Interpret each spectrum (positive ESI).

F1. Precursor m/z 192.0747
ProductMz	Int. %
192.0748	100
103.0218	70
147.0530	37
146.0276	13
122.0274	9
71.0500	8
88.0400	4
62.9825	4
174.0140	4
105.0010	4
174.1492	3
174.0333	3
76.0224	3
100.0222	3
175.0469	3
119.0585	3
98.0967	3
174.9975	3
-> Composition C7H11N3NaO2+; not identified further. This ion alone may not settle the call. RT = 23 s

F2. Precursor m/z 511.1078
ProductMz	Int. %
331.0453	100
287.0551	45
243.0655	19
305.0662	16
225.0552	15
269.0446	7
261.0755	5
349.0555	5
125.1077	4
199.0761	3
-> Mass differences fit C6H12O6 to 331.0453. Formula candidates: C16H24N4O13P+ (90% of fragment height). RT = 27 s

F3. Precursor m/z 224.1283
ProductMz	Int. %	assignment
60.0816	100	C3H10N+ protonated trimethylamine
165.0549	100	C9H9O3+ (piece *C(Cc1ccc(O)cc1)C(=O)O)
224.1284	96	C12H18NO3+ (precursor)
123.0444	56	C7H7O2+
147.0443	33	C9H7O2+ (C3H11NO lost)
119.0494	23	C8H7O+
95.0496	5	C6H7O+ (piece *c1ccc(O)cc1)
206.0817	4
128.0459	4
121.0653	3
93.0705	3
-> Likely tyrosine betaine, C[N+](C)(C)C(Cc1ccc(O)cc1)C(=O)O (C12H18NO3, [M]+). Class: Carboxylic acids and derivatives. Estimated probability 0.75. RT = 30 s.
Ranked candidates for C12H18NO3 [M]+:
  tyrosine betaine, C[N+](C)(C)C(Cc1ccc(O)cc1)C(=O)O (0.75)
  something else (0.25)

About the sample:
Species: Homo sapiens
Acquired on: Q Exactive
Extract: methanol-water (4:1)
Method: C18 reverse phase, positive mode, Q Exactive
Material: blood plasma
Clinical group: healthy
Title: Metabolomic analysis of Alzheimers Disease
